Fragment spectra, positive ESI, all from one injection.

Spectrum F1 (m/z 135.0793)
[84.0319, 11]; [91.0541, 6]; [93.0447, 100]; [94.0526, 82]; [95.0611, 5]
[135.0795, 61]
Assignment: Best ion formula, uncertain: C9H11O+. This scan alone may not settle the call. Much of the strong signal is not assigned to this ion. Eluted at 2 s.

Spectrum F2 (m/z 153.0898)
[57.0582, 4]; [60.0448, 7]; [71.0607, 7]; [83.0604, 6]; [94.0524, 5]
[110.0714, 100]; [111.0810, 9] [C7H11O+ loss of C2H2O]; [126.0426, 11]; [153.0907, 7] [C9H13O2+ (precursor)]
Assignment: Likely formula C9H12O2 ([M+H]+, ion C9H13O2+). Eluted at 3 s.
Candidates for C9H12O2 [M+H]+, with the chance of each: 3,5-Dimethoxytoluene, COc1cc(C)cc(OC)c1, p=0.18 | Trimethylhydroquinone, Cc1cc(O)c(C)c(C)c1O, p=0.07 | 4-methyl-2-propylcyclopent-4-ene-1,3-dione, CCCC1C(=O)C=C(C)C1=O, p=0.07 | 1-(5-methoxycyclohexa-1,4-dien-1-yl)ethanone, COC1=CCC=C(C(C)=O)C1, p=0.05 | none of these, p=0.63

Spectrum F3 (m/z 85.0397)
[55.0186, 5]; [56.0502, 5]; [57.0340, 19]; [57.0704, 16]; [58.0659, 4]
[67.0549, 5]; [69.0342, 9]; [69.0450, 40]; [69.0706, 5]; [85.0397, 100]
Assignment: Likely formula C3H4N2O ([M+H]+, ion C3H5N2O+). Eluted at 3 s.

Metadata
Organism or sample type: Mus musculus
Acquired on: Q-Exactive
Preparation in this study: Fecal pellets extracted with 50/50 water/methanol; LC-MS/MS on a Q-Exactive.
Run details: cage: 9; dose: 4 weeks; material: feces; time: collection 1; genotype: LDLR knockout; extract: 50/50 water/methanol; setting: In chamber; treatment: intermittent hypoxia (IHH); medium: high-fat diet; latitude and longitude as deposited: 32.84 N, 117.26 W
Data set: Mouse Fecal Metabolites
Accession: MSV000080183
